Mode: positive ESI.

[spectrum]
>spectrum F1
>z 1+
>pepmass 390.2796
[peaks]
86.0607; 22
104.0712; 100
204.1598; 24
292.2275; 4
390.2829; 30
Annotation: Fragments with one fitting formula: 104.0712 C4H10NO2+, 86.0607 C4H8NO+. RT = 5.5 min

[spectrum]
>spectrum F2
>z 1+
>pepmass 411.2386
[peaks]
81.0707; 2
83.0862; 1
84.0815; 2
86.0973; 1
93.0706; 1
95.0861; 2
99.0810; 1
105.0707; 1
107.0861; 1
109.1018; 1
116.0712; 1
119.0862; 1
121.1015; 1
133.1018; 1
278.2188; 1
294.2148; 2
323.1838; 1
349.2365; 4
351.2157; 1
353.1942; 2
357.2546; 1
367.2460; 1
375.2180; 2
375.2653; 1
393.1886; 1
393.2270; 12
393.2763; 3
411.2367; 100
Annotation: Losses from the precursor: 2 H2O to 375.2180. Fragments with one fitting formula: 133.1018 C10H13+, 121.1015 C9H13+, 119.0862 C9H11+, 116.0712 C5H10NO2+, 109.1018 C8H13+, 107.0861 C8H11+, 105.0707 C8H9+, 99.0810 C6H11O+, 95.0861 C7H11+, 93.0706 C7H9+, 86.0973 C5H12N+, 84.0815 C5H10N+, 83.0862 C6H11+, 81.0707 C6H9+. Often a marker: 84.0815 (lysine or pipecolate immonium); isomers are possible. RT = 5.5 min

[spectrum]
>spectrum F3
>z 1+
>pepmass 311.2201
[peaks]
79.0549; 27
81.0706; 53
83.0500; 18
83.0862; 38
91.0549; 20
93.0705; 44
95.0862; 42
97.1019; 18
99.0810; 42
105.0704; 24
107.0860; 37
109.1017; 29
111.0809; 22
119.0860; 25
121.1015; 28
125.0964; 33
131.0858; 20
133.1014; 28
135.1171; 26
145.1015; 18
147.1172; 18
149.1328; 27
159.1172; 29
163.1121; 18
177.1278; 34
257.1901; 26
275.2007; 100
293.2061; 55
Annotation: Fragments with one fitting formula: 163.1121 C11H15O+, 149.1328 C11H17+, 147.1172 C11H15+, 135.1171 C10H15+, 133.1014 C10H13+, 125.0964 C8H13O+, 121.1015 C9H13+, 111.0809 C7H11O+, 109.1017 C8H13+, 107.0860 C8H11+, 105.0704 C8H9+, 99.0810 C6H11O+, 97.1019 C7H13+, 95.0862 C7H11+, 93.0705 C7H9+, 91.0549 C7H7+, 83.0862 C6H11+, 83.0500 C5H7O+, 81.0706 C6H9+, 79.0549 C6H7+. Often a marker: 91.0549 (benzyl or tropylium); isomers are possible. RT = 5.5 min

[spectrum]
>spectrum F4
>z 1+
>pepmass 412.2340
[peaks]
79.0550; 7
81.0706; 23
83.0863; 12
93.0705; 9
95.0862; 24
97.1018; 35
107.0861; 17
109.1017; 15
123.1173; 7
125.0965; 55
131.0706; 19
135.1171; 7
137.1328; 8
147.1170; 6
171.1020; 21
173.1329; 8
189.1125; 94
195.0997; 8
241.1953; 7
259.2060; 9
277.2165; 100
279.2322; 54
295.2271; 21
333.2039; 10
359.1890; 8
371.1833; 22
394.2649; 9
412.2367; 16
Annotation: Best ion formula, uncertain: C18H38NO7S+. Estimated probability 0.72. RT = 5.5 min.
Annotated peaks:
m/z 412.2367 C18H38NO7S+ (precursor)
m/z 359.1890 C18H31O5S+ loss of 2 H2O + NH3
m/z 189.1125 C9H17O4+
m/z 173.1329 C13H17+
m/z 171.1020 C9H15O3+
m/z 147.1170 C11H15+
m/z 137.1328 C10H17+
m/z 135.1171 C10H15+
m/z 131.0706 C6H11O3+
m/z 125.0965 C8H13O+
m/z 123.1173 C9H15+
m/z 109.1017 C8H13+
m/z 107.0861 C8H11+
m/z 97.1018 C7H13+
m/z 95.0862 C7H11+
m/z 93.0705 C7H9+
m/z 83.0863 C6H11+
m/z 81.0706 C6H9+
m/z 79.0550 C6H7+

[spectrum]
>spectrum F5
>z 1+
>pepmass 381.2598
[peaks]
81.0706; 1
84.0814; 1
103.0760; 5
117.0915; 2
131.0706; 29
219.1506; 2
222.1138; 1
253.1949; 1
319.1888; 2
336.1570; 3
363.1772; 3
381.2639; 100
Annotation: Fragments with one fitting formula: 131.0706 C6H11O3+, 117.0915 C6H13O2+, 103.0760 C5H11O2+. RT = 5.5 min

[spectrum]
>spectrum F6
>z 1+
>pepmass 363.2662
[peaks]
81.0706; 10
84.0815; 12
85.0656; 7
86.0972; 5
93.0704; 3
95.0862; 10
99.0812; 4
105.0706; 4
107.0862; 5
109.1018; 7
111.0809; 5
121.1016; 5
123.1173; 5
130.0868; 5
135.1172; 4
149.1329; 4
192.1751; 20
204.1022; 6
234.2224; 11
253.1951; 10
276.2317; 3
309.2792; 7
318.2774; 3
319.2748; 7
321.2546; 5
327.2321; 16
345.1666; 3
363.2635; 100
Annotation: Fragments with one fitting formula: 149.1329 C11H17+, 135.1172 C10H15+, 130.0868 C6H12NO2+, 123.1173 C9H15+, 121.1016 C9H13+, 111.0809 C7H11O+, 109.1018 C8H13+, 107.0862 C8H11+, 105.0706 C8H9+, 99.0812 C6H11O+, 95.0862 C7H11+, 93.0704 C7H9+, 86.0972 C5H12N+, 85.0656 C5H9O+, 84.0815 C5H10N+, 81.0706 C6H9+. Often a marker: 86.0972 (leucine or isoleucine immonium), 84.0815 (lysine or pipecolate immonium); isomers are possible. RT = 5.5 min

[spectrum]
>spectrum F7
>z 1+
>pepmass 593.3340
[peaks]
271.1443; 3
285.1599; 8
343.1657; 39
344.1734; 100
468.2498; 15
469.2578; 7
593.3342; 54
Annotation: Likely formula C33H44N4O6 ([M+H]+, ion C33H45N4O6+). Class: Tetrapyrroles and derivatives. Estimated probability 0.74. RT = 5.5 min.
Chance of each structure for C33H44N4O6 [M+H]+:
CCC1=C(C)C(Cc2[nH]c(C=C3N=C(CC4NC(=O)C(C)C4CC)C(C)=C3CCC(=O)O)c(CCC(=O)O)c2C)NC1=O (in silico): 0.16
other: 0.84
Annotated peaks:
m/z 593.3342 C33H45N4O6+ (precursor)
m/z 468.2498 C26H34N3O5+
m/z 344.1734 C19H24N2O4+•
m/z 343.1657 C19H23N2O4+
m/z 285.1599 C17H21N2O2+

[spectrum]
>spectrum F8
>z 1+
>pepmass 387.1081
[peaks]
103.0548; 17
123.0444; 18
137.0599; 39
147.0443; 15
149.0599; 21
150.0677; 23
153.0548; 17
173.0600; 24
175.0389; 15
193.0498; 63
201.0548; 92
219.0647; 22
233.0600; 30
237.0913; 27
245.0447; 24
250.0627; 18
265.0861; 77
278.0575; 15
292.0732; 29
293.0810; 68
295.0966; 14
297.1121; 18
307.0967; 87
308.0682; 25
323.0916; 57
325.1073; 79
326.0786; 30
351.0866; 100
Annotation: [M+H]+ of C20H18O8; a weak lead is DCA-CC, COc1cc(C2Oc3c(OC)cc(C=CC(=O)O)cc3C2C(=O)O)ccc1O or something close to it. Estimated probability 0.69. RT = 5.6 min.
Chance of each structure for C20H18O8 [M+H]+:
DCA-CC, COc1cc(C2Oc3c(OC)cc(C=CC(=O)O)cc3C2C(=O)O)ccc1O: 0.15
COc1cc(C=C(C(=O)O)C(=Cc2ccc(O)c(OC)c2)C(=O)O)ccc1O: 0.12
other: 0.73
Annotated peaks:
m/z 351.0866 C20H15O6+ loss of 2 H2O
m/z 326.0786 C18H14O6+•
m/z 325.1073 C19H17O5+ loss of CH2O3
m/z 323.0916 C19H15O5+ loss of CH2O2 + H2O
m/z 308.0682 C18H12O5+•
m/z 307.0967 C19H15O4+ loss of CH4O4
m/z 297.1121 C18H17O4+ loss of C2H2O4
m/z 295.0966 C18H15O4+ loss of C2H4O4
m/z 293.0810 C18H13O4+ loss of C2H6O4
m/z 292.0732 C18H12O4+•
m/z 278.0575 C17H10O4+•
m/z 265.0861 C17H13O3+
m/z 250.0627 C16H10O3+•
m/z 245.0447 C13H9O5+
m/z 237.0913 C16H13O2+
m/z 233.0600 C16H9O2+
m/z 219.0647 C12H11O4+
m/z 201.0548 C12H9O3+
m/z 193.0498 C10H9O4+
m/z 175.0389 C10H7O3+
m/z 173.0600 C11H9O2+
m/z 153.0548 C8H9O3+
m/z 150.0677 C9H10O2+•
m/z 149.0599 C9H9O2+
m/z 147.0443 C9H7O2+
m/z 137.0599 C8H9O2+
m/z 123.0444 C7H7O2+
m/z 103.0548 C8H7+

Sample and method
Source: Mus musculus
Mass spectrometer: Q Exactive
Study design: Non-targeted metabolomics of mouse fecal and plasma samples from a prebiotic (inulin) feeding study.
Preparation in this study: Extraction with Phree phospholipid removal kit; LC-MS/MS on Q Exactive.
Run details: material: feces; extract: Phree phospholipid removal kit; treatment: inulin prebiotic
Project: Plasma and Fecal Samples
Keywords: metabolomics, plasma
